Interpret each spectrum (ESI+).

Scan(title="S1", prec_mz=359.2290, z="1+", peak_list=[(70.066, 19, "C4H8N+"), (72.081, 100, "C4H10N+"), (84.081, 14, "C5H10N+"), (86.097, 69, "C5H12N+"), (117.102, 23, "C5H13N2O+"), (129.102, 16, "C6H13N2O+"), (143.118, 7, "C7H15N2O+"), (147.113, 8, "C6H15N2O2+"), (175.119, 7, "C6H15N4O2+"), (201.124, 7, "C9H17N2O3+"), (211.108, 11, "C10H15N2O3+"), (228.135, 20, "C10H18N3O3+"), (242.150, 12, "C11H20N3O3+"), (243.135, 11, "C11H19N2O4+")])
Call: [M+H]+ of C16H30N4O5; a weak lead is Leu-Gln-Val, CC(C)CC(N)C(=O)NC(CCC(N)=O)C(=O)NC(C(=O)O)C(C)C or something close to it. (p = 0.52). tR 2.3 min.
Structure candidates for C16H30N4O5 [M+H]+, most likely first: Leu-Gln-Val, CC(C)CC(N)C(=O)NC(CCC(N)=O)C(=O)NC(C(=O)O)C(C)C (7%); Val-Gln-Ile, CCC(C)C(NC(=O)C(CCC(N)=O)NC(=O)C(N)C(C)C)C(=O)O (5%); Val-Gln-Leu, CC(C)CC(NC(=O)C(CCC(N)=O)NC(=O)C(N)C(C)C)C(=O)O (4%); other (84%)

Scan(title="S2", prec_mz=498.2689, z="1+", peak_list=[(70.066, 100, "C4H8N+"), (72.081, 56, "C4H10N+"), (74.060, 9, "C3H8NO+"), (84.045, 21, "C4H6NO+"), (84.081, 27, "C5H10N+"), (86.097, 74, "C5H12N+"), (101.071, 9, "C4H9N2O+"), (110.072, 31, "C5H8N3+"), (116.071, 15, "C5H10NO2+"), (120.081, 16, "C8H10N+"), (129.102, 29, "C6H13N2O+"), (136.076, 7, "C8H10NO+"), (175.120, 19, "C6H15N4O2+"), (498.268, 22, "precursor")])
Call: Best ion formula, uncertain: C21H36N7O7+. Likely class: Polypeptides. This scan alone may not settle the call. (p = 0.83). tR 2.3 min.

Scan(title="S3", prec_mz=569.3055, z="1+", peak_list=[(70.066, 100, "C4H8N+"), (72.081, 23, "C4H10N+"), (84.045, 14, "C4H6NO+"), (84.081, 14, "C5H10N+"), (86.097, 32, "C5H12N+"), (110.071, 22, "C5H8N3+"), (120.081, 15, "C8H10N+"), (129.102, 18, "C6H13N2O+"), (136.076, 8, "C8H10NO+"), (141.102, 33, "C7H13N2O+"), (169.097, 8, "C8H13N2O2+"), (175.119, 32, "C6H15N4O2+"), (199.108, 6, "C9H15N2O3+"), (569.305, 39, "precursor")])
Call: Ion C24H41N8O8+, likely [M+H]+ of C24H40N8O8; structure open. Likely class: Polypeptides. This scan alone may not settle the call. (p = 0.84). tR 2.3 min.
Structure candidates for C24H40N8O8 [M+H]+, most likely first: CC(N)C(=O)N1CCCC1C(=O)N1CCCC1C(=O)NC(CCC(=O)O)C(=O)NC(CCCNC(=N)N)C(=O)O (in silico) (14%); other (86%)

Scan(title="S4", prec_mz=545.3300, z="1+", peak_list=[(70.066, 50, "C4H8N+"), (72.081, 47, "C4H10N+"), (84.045, 27, "C4H6NO+"), (84.081, 21, "C5H10N+"), (86.097, 100, "C5H12N+"), (101.071, 13, "C4H9N2O+"), (102.055, 16, "C4H8NO2+"), (110.071, 32, "C5H8N3+"), (129.102, 45, "C6H13N2O+"), (136.076, 15, "C8H10NO+"), (173.128, 11, "C8H17N2O2+"), (187.108, 15, "C8H15N2O3+"), (199.181, 22, "C11H23N2O+"), (227.175, 24, "C12H23N2O2+")])
Call: Best ion formula, uncertain: C24H45N6O8+. Another ion of the same compound would help confirm this. (p = 0.78). tR 2.3 min.

Scan(title="S5", prec_mz=328.2200, z="1+", peak_list=[(70.066, 100, "C4H8N+"), (72.081, 22, "C4H10N+"), (84.081, 7, "C5H10N+"), (86.097, 21, "C5H12N+"), (110.071, 7, "C5H8N3+"), (119.049, 8, "C8H7O+"), (120.081, 8, "C8H10N+"), (136.076, 96, "C8H10NO+"), (169.134, 44, "C9H17N2O+"), (183.149, 10, "C10H19N2O+"), (197.129, 19, "C10H17N2O2+"), (215.139, 8, "C10H19N2O3+"), (229.155, 12, "C11H21N2O3+"), (328.223, 7, "precursor")])
Call: Ion C16H30N3O4+, likely [M+H]+ of C16H29N3O4; structure open. (p = 0.72). tR 2.3 min.
Structure candidates for C16H29N3O4 [M+H]+, most likely first: CCC(C)C(NC(=O)C1CCCN1C(=O)C(N)C(C)C)C(=O)O (5%); Diprotin B, CC(C)CC(NC(=O)C1CCCN1C(=O)C(N)C(C)C)C(=O)O (5%); Ile-Pro-Val, CCC(C)C(N)C(=O)N1CCCC1C(=O)NC(C(=O)O)C(C)C (5%); other (85%)

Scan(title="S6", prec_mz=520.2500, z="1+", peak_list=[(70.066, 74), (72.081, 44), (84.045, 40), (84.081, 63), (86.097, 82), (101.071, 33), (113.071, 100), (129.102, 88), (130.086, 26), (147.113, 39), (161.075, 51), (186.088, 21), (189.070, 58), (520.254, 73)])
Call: Candidate ion formulas, none certain: C22H38N3O11+ (score 0.55, explains 94%). The first would be C22H37N3O11 as [M+H]+. If C22H38N3O11+: assigned ions: 189.070 C15H9+, 186.088 C7H12N3O3+, 147.113 C6H15N2O2+, 130.086 C6H12NO2+, 129.102 C6H13N2O+, 113.071 C5H9N2O+, 101.071 C4H9N2O+, 86.097 C5H12N+, 84.081 C5H10N+, 84.045 C4H6NO+, 72.081 C4H10N+, 70.066 C4H8N+. tR 2.3 min.

Scan(title="S7", prec_mz=499.2892, z="1+", peak_list=[(70.066, 61, "C4H8N+"), (72.081, 100, "C4H10N+"), (84.045, 19, "C4H6NO+"), (84.081, 20, "C5H10N+"), (86.097, 48, "C5H12N+"), (110.071, 23, "C5H8N3+"), (116.071, 36, "C5H10NO2+"), (129.103, 54, "C6H13N2O+"), (182.129, 33, "C9H16N3O+"), (183.113, 35, "C9H15N2O2+"), (200.139, 25, "C9H18N3O2+"), (228.134, 20, "C10H18N3O3+"), (267.145, 19), (285.157, 21, "C12H21N4O4+")])
Call: Ion C22H39N6O7+, likely [M+H]+ of C22H38N6O7; structure open. Likely class: Polypeptides. (p = 0.84). tR 2.3 min.
Structure candidates for C22H38N6O7 [M+H]+, most likely first: CC(C)C(NC(=O)C(N)CCC(N)=O)C(=O)NCC(=O)NC(C(=O)N1CCCC1C(=O)O)C(C)C (in silico) (12%); other (88%)

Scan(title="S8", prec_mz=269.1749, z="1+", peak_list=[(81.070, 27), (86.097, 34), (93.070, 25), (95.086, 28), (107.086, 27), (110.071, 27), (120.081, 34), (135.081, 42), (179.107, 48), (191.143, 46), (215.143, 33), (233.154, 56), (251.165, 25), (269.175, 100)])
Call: Precursor loses H2O to 251.165, 2 H2O to 233.154, 3 H2O to 215.143. Fragments with one fitting formula: 135.081 C9H11O+, 120.081 C8H10N+, 110.071 C5H8N3+, 107.086 C8H11+, 95.086 C7H11+, 93.070 C7H9+, 86.097 C5H12N+, 81.070 C6H9+. Possible markers: 120.081 (phenylalanine immonium), 110.071 (histidine immonium), 86.097 (leucine or isoleucine immonium). tR 2.3 min.

Scan(title="S9", prec_mz=553.2551, z="1+", peak_list=[(70.066, 39, "C4H8N+"), (72.081, 54, "C4H10N+"), (84.045, 13, "C4H6NO+"), (84.081, 19, "C5H10N+"), (86.097, 60, "C5H12N+"), (110.071, 100, "C5H8N3+"), (120.081, 14, "C8H10N+"), (129.102, 24, "C6H13N2O+"), (136.076, 18, "C8H10NO+"), (143.118, 17, "C7H15N2O+"), (155.092, 23, "C6H11N4O+"), (249.099, 13, "C11H13N4O3+"), (266.125, 22, "C11H16N5O3+"), (285.155, 12)])
Call: Ion C23H37N8O6S+, likely [M+H-H2O]+ of C23H38N8O7S; structure open. This scan alone may not settle the call. (p = 0.76). tR 2.3 min.
Structure candidates for C23H38N8O7S [M+H-H2O]+, most likely first: CSCCC(NC(=O)C(Cc1cnc[nH]1)NC(=O)C(CCC(N)=O)NC(=O)CNC(=O)C(N)C(C)C)C(=O)O (in silico) (6%); CSCCC(NC(=O)C(NC(=O)CNC(=O)C(CCC(N)=O)NC(=O)C(N)Cc1cnc[nH]1)C(C)C)C(=O)O (5%); other (89%)

Scan(title="S10", prec_mz=350.2068, z="1+", peak_list=[(70.065, 59, "C4H8N+"), (72.081, 33, "C4H10N+"), (74.060, 8, "C3H8NO+"), (84.045, 8, "C4H6NO+"), (84.081, 25, "C5H10N+"), (86.097, 100, "C5H12N+"), (110.071, 16, "C5H8N3+"), (120.081, 43, "C8H10N+"), (129.102, 22, "C6H13N2O+"), (136.076, 11, "C8H10NO+"), (147.113, 8, "C6H15N2O2+"), (233.165, 19, "C14H21N2O+"), (237.120, 10), (350.207, 24, "precursor")])
Call: [M+H]+ of C18H27N3O4; a weak lead is Phe-Ile-Ala, CCC(C)C(NC(=O)C(N)Cc1ccccc1)C(=O)NC(C)C(=O)O or something close to it. Likely class: Polypeptides. This scan alone may not settle the call. (p = 0.51). tR 2.3 min.
Structure candidates for C18H27N3O4 [M+H]+, most likely first: Phe-Ile-Ala, CCC(C)C(NC(=O)C(N)Cc1ccccc1)C(=O)NC(C)C(=O)O (6%); Leu-Phe-Ala, CC(C)CC(N)C(=O)NC(Cc1ccccc1)C(=O)NC(C)C(=O)O (5%); Ile-Phe-Ala, CCC(C)C(N)C(=O)NC(Cc1ccccc1)C(=O)NC(C)C(=O)O (4%); Phe-Ala-Ile, CCC(C)C(NC(=O)C(C)NC(=O)C(N)Cc1ccccc1)C(=O)O (3%); other (82%)

Scan(title="S11", prec_mz=532.2943, z="1+", peak_list=[(70.066, 28, "C4H8N+"), (72.081, 16, "C4H10N+"), (84.045, 6, "C4H6NO+"), (84.081, 7, "C5H10N+"), (86.097, 100, "C5H12N+"), (116.071, 12, "C5H10NO2+"), (120.081, 6, "C8H10N+"), (129.103, 8, "C6H13N2O+"), (136.076, 5, "C8H10NO+"), (157.134, 5, "C8H17N2O+"), (158.093, 7, "C6H12N3O2+"), (175.119, 18, "C6H15N4O2+"), (229.132, 6), (532.292, 28)])
Call: Best ion formula, uncertain: C23H42N5O9+. This scan alone may not settle the call. (p = 0.54). tR 2.4 min.

Scan(title="S12", prec_mz=495.2455, z="1+", peak_list=[(70.066, 35, "C4H8N+"), (72.081, 62, "C4H10N+"), (84.045, 26, "C4H6NO+"), (84.081, 21, "C5H10N+"), (86.097, 100, "C5H12N+"), (102.055, 13, "C4H8NO2+"), (110.072, 22, "C5H8N3+"), (120.081, 20, "C8H10N+"), (129.102, 20, "C6H13N2O+"), (136.076, 16, "C8H10NO+"), (156.077, 18, "C6H10N3O2+"), (157.134, 16, "C8H17N2O+"), (183.113, 20, "C9H15N2O2+"), (277.119, 17, "C14H17N2O4+")])
Call: Ion C23H35N4O8+, likely [M+H]+ of C23H34N4O8; structure open. (p = 0.79). tR 2.4 min.
Structure candidates for C23H34N4O8 [M+H]+, most likely first: CC(C)C(N)C(=O)NC(C(=O)NC(CCC(=O)O)C(=O)NC(Cc1ccccc1)C(=O)O)C(C)O (in silico) (10%); other (90%)

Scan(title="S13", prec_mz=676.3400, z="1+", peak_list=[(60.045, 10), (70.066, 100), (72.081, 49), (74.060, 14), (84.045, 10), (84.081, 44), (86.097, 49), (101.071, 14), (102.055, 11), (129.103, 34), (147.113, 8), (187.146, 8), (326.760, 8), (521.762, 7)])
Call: Fragments with one fitting formula: 147.113 C6H15N2O2+, 129.103 C6H13N2O+, 102.055 C4H8NO2+, 101.071 C4H9N2O+, 86.097 C5H12N+, 84.081 C5H10N+, 84.045 C4H6NO+, 74.060 C3H8NO+, 72.081 C4H10N+, 70.066 C4H8N+, 60.045 C2H6NO+. Possible markers: 86.097 (leucine or isoleucine immonium), 84.081 (lysine or pipecolate immonium), 70.066 (proline immonium). Candidate ion formulas, none certain: C29H50N5O13+ (score 0.10, explains 88%). tR 2.4 min.

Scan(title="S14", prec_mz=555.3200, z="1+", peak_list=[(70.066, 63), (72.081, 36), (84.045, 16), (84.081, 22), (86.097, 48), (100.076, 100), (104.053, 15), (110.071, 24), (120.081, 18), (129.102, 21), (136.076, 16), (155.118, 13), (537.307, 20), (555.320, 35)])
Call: Fragments with one fitting formula: 136.076 C8H10NO+, 129.102 C6H13N2O+, 120.081 C8H10N+, 110.071 C5H8N3+, 100.076 C5H10NO+, 86.097 C5H12N+, 84.081 C5H10N+, 84.045 C4H6NO+, 72.081 C4H10N+, 70.066 C4H8N+. Possible markers: 136.076 (tyrosine immonium), 120.081 (phenylalanine immonium), 110.071 (histidine immonium). tR 2.4 min.

Scan(title="S15", prec_mz=322.1746, z="1+", peak_list=[(55.055, 6, "C4H7+"), (70.066, 32, "C4H8N+"), (72.081, 100, "C4H10N+"), (84.045, 5, "C4H6NO+"), (84.081, 15, "C5H10N+"), (86.097, 47, "C5H12N+"), (110.071, 11, "C5H8N3+"), (120.081, 49, "C8H10N+"), (129.102, 24, "C6H13N2O+"), (157.097, 16, "C7H13N2O2+"), (166.087, 36, "C9H12NO2+"), (175.119, 9), (177.102, 9, "C10H13N2O+"), (223.108, 28, "C11H15N2O3+")])
Call: [M+H]+ of C16H23N3O4; a weak lead is Val-Gly-Phe, CC(C)C(N)C(=O)NCC(=O)NC(Cc1ccccc1)C(=O)O or something close to it. Likely class: Polypeptides. (p = 0.64). tR 2.4 min.
Structure candidates for C16H23N3O4 [M+H]+, most likely first: Val-Gly-Phe, CC(C)C(N)C(=O)NCC(=O)NC(Cc1ccccc1)C(=O)O (64%); other (36%)

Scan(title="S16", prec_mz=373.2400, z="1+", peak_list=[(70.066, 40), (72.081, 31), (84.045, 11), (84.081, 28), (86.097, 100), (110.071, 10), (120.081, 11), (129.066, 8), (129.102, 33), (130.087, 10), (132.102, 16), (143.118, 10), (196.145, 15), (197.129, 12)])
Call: Fragments with one fitting formula: 143.118 C7H15N2O+, 132.102 C6H14NO2+, 130.087 C6H12NO2+, 129.102 C6H13N2O+, 129.066 C5H9N2O2+, 120.081 C8H10N+, 110.071 C5H8N3+, 86.097 C5H12N+, 84.081 C5H10N+, 84.045 C4H6NO+, 72.081 C4H10N+, 70.066 C4H8N+. Possible markers: 86.097 (leucine or isoleucine immonium), 84.081 (lysine or pipecolate immonium), 70.066 (proline immonium). tR 2.4 min.

Scan(title="S17", prec_mz=589.3200, z="1+", peak_list=[(70.066, 57, "C4H8N+"), (72.081, 41, "C4H10N+"), (84.045, 18, "C4H6NO+"), (84.081, 23, "C5H10N+"), (86.097, 100, "C5H12N+"), (101.071, 17, "C4H9N2O+"), (110.071, 12, "C5H8N3+"), (120.081, 7, "C8H10N+"), (129.102, 30, "C6H13N2O+"), (157.133, 7, "C8H17N2O+"), (183.113, 7, "C9H15N2O2+"), (185.129, 13, "C9H17N2O2+"), (200.140, 7, "C9H18N3O2+"), (201.123, 7, "C9H17N2O3+")])
Call: Best ion formula, uncertain: C25H45N6O10+. Another ion of the same compound would help confirm this. (p = 0.51). tR 2.4 min.

Scan(title="S18", prec_mz=377.1463, z="1+", peak_list=[(60.045, 11, "C2H6NO+"), (70.066, 51, "C4H8N+"), (72.081, 22, "C4H10N+"), (84.045, 9, "C4H6NO+"), (84.081, 21, "C5H10N+"), (86.097, 41, "C5H12N+"), (110.072, 14, "C5H8N3+"), (120.081, 19, "C8H10N+"), (129.102, 20, "C6H13N2O+"), (136.076, 9, "C8H10NO+"), (159.092, 9, "C10H11N2+"), (172.087, 9, "C10H10N3+"), (243.088, 100, "C12H11N4O2+"), (377.146, 83, "precursor")])
Call: [M+H]+ of C17H20N4O6, probably Riboflavin, Cc1cc2nc3c(=O)[nH]c(=O)nc-3n(CC(O)C(O)C(O)CO)c2cc1C. (p = 0.87). tR 2.5 min.
Structure candidates for C17H20N4O6 [M+H]+, most likely first: Riboflavin, Cc1cc2nc3c(=O)[nH]c(=O)nc-3n(CC(O)C(O)C(O)CO)c2cc1C (87%); other (13%)

Scan(title="S19", prec_mz=336.1921, z="1+", peak_list=[(55.055, 4), (70.066, 16, "C4H8N+"), (72.081, 100, "C4H10N+"), (84.044, 5, "C4H6NO+"), (84.081, 13, "C5H10N+"), (86.097, 29, "C5H12N+"), (110.071, 6, "C5H8N3+"), (120.081, 32, "C8H10N+"), (129.102, 8, "C6H13N2O+"), (143.118, 78, "C7H15N2O+"), (147.113, 3), (166.087, 38, "C9H12NO2+"), (171.113, 34, "C8H15N2O2+"), (237.124, 12, "C12H17N2O3+")])
Call: [M+H]+ of C17H25N3O4; a weak lead is Ala-Val-Phe, CC(N)C(=O)NC(C(=O)NC(Cc1ccccc1)C(=O)O)C(C)C or something close to it. Likely class: Polypeptides. (p = 0.53). tR 2.5 min.
Structure candidates for C17H25N3O4 [M+H]+, most likely first: Ala-Val-Phe, CC(N)C(=O)NC(C(=O)NC(Cc1ccccc1)C(=O)O)C(C)C (25%); Val-Ala-Phe, CC(NC(=O)C(N)C(C)C)C(=O)NC(Cc1ccccc1)C(=O)O (7%); other (68%)

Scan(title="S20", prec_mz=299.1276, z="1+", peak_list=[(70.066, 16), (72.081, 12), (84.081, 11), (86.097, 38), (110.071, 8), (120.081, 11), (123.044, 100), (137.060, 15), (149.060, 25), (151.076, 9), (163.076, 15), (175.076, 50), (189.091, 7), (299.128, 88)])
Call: Fragments with one fitting formula: 123.044 C7H7O2+, 120.081 C8H10N+, 110.071 C5H8N3+, 86.097 C5H12N+, 84.081 C5H10N+, 72.081 C4H10N+, 70.066 C4H8N+. Possible markers: 86.097 (leucine or isoleucine immonium), 70.066 (proline immonium). tR 2.5 min.

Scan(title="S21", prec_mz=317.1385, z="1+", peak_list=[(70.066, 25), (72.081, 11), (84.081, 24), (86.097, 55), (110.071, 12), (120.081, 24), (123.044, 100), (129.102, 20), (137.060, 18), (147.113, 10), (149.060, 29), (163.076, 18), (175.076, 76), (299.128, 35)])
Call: Precursor loses H2O to 299.128. Fragments with one fitting formula: 147.113 C6H15N2O2+, 129.102 C6H13N2O+, 123.044 C7H7O2+, 120.081 C8H10N+, 110.071 C5H8N3+, 86.097 C5H12N+, 84.081 C5H10N+, 72.081 C4H10N+, 70.066 C4H8N+. Possible markers: 120.081 (phenylalanine immonium), 86.097 (leucine or isoleucine immonium), 84.081 (lysine or pipecolate immonium). tR 2.5 min.

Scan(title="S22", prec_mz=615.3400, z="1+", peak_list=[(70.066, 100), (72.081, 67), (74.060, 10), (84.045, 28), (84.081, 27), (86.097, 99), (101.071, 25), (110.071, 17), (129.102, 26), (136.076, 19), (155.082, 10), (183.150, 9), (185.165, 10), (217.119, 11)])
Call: Fragments with one fitting formula: 155.082 C7H11N2O2+, 136.076 C8H10NO+, 129.102 C6H13N2O+, 110.071 C5H8N3+, 101.071 C4H9N2O+, 86.097 C5H12N+, 84.081 C5H10N+, 84.045 C4H6NO+, 74.060 C3H8NO+, 72.081 C4H10N+, 70.066 C4H8N+. Possible markers: 136.076 (tyrosine immonium), 110.071 (histidine immonium), 86.097 (leucine or isoleucine immonium). tR 2.5 min.

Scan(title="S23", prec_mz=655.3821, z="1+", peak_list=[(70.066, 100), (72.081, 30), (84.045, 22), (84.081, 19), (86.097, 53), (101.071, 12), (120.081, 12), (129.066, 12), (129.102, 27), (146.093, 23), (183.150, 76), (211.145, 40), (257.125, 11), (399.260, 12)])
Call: Fragments with one fitting formula: 129.102 C6H13N2O+, 129.066 C5H9N2O2+, 120.081 C8H10N+, 101.071 C4H9N2O+, 86.097 C5H12N+, 84.081 C5H10N+, 84.045 C4H6NO+, 72.081 C4H10N+, 70.066 C4H8N+. Possible markers: 86.097 (leucine or isoleucine immonium), 84.081 (lysine or pipecolate immonium), 84.045 (glutamate or glutamine fragment). tR 2.5 min.

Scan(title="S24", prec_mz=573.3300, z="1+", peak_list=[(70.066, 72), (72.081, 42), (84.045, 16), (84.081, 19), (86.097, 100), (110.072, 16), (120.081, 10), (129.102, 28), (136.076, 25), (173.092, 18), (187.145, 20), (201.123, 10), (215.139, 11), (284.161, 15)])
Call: Fragments with one fitting formula: 173.092 C7H13N2O3+, 136.076 C8H10NO+, 120.081 C8H10N+, 86.097 C5H12N+, 84.081 C5H10N+, 84.045 C4H6NO+, 72.081 C4H10N+, 70.066 C4H8N+. Possible markers: 136.076 (tyrosine immonium), 86.097 (leucine or isoleucine immonium), 84.081 (lysine or pipecolate immonium). tR 2.5 min.

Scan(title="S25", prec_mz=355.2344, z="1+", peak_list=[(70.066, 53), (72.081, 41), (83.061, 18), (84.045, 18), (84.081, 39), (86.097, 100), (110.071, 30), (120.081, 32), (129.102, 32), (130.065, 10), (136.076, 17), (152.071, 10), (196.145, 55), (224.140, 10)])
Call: Fragments with one fitting formula: 152.071 C8H10NO2+, 136.076 C8H10NO+, 130.065 C9H8N+, 129.102 C6H13N2O+, 120.081 C8H10N+, 110.071 C5H8N3+, 86.097 C5H12N+, 84.081 C5H10N+, 84.045 C4H6NO+, 83.061 C4H7N2+, 72.081 C4H10N+, 70.066 C4H8N+. Possible markers: 136.076 (tyrosine immonium), 120.081 (phenylalanine immonium), 110.071 (histidine immonium). Candidate ion formulas, none certain: C17H31N4O4+ (score 0.18, explains 97%). tR 2.5 min.

Scan(title="S26", prec_mz=346.2340, z="1+", peak_list=[(70.065, 32, "C4H8N+"), (72.081, 27, "C4H10N+"), (74.060, 9, "C3H8NO+"), (84.045, 10, "C4H6NO+"), (84.081, 29, "C5H10N+"), (86.097, 61, "C5H12N+"), (101.071, 17, "C4H9N2O+"), (110.071, 10, "C5H8N3+"), (120.081, 28, "C8H10N+"), (129.102, 26, "C6H13N2O+"), (136.076, 8, "C8H10NO+"), (143.118, 8, "C7H15N2O+"), (187.144, 100, "C9H19N2O2+"), (215.139, 20, "C10H19N2O3+")])
Call: [M+H]+ of C16H31N3O5; a weak lead is Thr-Leu-Ile, CCC(C)C(NC(=O)C(CC(C)C)NC(=O)C(N)C(C)O)C(=O)O or something close to it. Likely class: Polypeptides. (p = 0.52). tR 2.6 min.
Structure candidates for C16H31N3O5 [M+H]+, most likely first: Thr-Ile-Ile, CCC(C)C(NC(=O)C(NC(=O)C(N)C(C)O)C(C)CC)C(=O)O (18%); Thr-Leu-Ile, CCC(C)C(NC(=O)C(CC(C)C)NC(=O)C(N)C(C)O)C(=O)O (5%); Thr-Ile-Leu, CCC(C)C(NC(=O)C(N)C(C)O)C(=O)NC(CC(C)C)C(=O)O (4%); other (73%)

Scan(title="S27", prec_mz=332.2177, z="1+", peak_list=[(60.045, 7, "C2H6NO+"), (70.066, 6, "C4H8N+"), (72.081, 5, "C4H10N+"), (84.081, 5, "C5H10N+"), (86.097, 46, "C5H12N+"), (87.055, 8, "C3H7N2O+"), (110.071, 4), (120.081, 13, "C8H10N+"), (123.044, 6, "C7H7O2+"), (128.107, 7, "C7H14NO+"), (132.102, 3), (173.129, 100, "C8H17N2O2+"), (174.132, 4), (201.123, 16, "C9H17N2O3+")])
Call: [M+H]+ of C15H29N3O5; a weak lead is Ser-Ile-Leu, CCC(C)C(NC(=O)C(N)CO)C(=O)NC(CC(C)C)C(=O)O or something close to it. Likely class: Carboxylic acids and derivatives. (p = 0.51). tR 2.6 min.
Structure candidates for C15H29N3O5 [M+H]+, most likely first: Ser-Ile-Ile, CCC(C)C(NC(=O)C(NC(=O)C(N)CO)C(C)CC)C(=O)O (16%); Ser-Ile-Leu, CCC(C)C(NC(=O)C(N)CO)C(=O)NC(CC(C)C)C(=O)O (10%); Ser-Leu-Leu, CC(C)CC(NC(=O)C(CC(C)C)NC(=O)C(N)CO)C(=O)O (4%); Ser-Leu-Ile, CCC(C)C(NC(=O)C(CC(C)C)NC(=O)C(N)CO)C(=O)O (4%); other (66%)

Scan(title="S28", prec_mz=489.2700, z="1+", peak_list=[(70.066, 100, "C4H8N+"), (72.081, 41, "C4H10N+"), (84.045, 13, "C4H6NO+"), (84.081, 17, "C5H10N+"), (86.097, 98, "C5H12N+"), (110.071, 18, "C5H8N3+"), (116.070, 10, "C5H10NO2+"), (120.081, 22, "C8H10N+"), (129.102, 21, "C6H13N2O+"), (136.076, 13, "C8H10NO+"), (183.150, 14, "C10H19N2O+"), (211.144, 10, "C11H19N2O2+"), (279.135, 16), (376.189, 11)])
Call: Best ion formula, uncertain: C23H38N4NaO6+. Another ion of the same compound would help confirm this. (p = 0.73). tR 2.6 min.

Scan(title="S29", prec_mz=338.2052, z="1+", peak_list=[(70.065, 39, "C4H8N+"), (72.081, 25, "C4H10N+"), (84.045, 9, "C4H6NO+"), (84.081, 26, "C5H10N+"), (86.097, 51, "C5H12N+"), (110.072, 14, "C5H8N3+"), (120.081, 24, "C8H10N+"), (129.103, 24, "C6H13N2O+"), (132.081, 14, "C9H10N+"), (136.076, 7, "C8H10NO+"), (154.084, 15, "C6H13NNaO2+"), (178.086, 44, "C10H12NO2+"), (225.121, 53, "C9H18N2NaO3+"), (338.205, 100, "precursor")])
Call: Ion C15H29N3NaO4+, likely [M+Na]+ of C15H29N3O4; structure open. This scan alone may not settle the call. (p = 0.88). tR 2.6 min.

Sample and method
Sample origin: Mus musculus
Instrument: Q Exactive
This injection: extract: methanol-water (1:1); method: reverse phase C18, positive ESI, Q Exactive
Study: ABX 3D Mouse Plates 1-16
MassIVE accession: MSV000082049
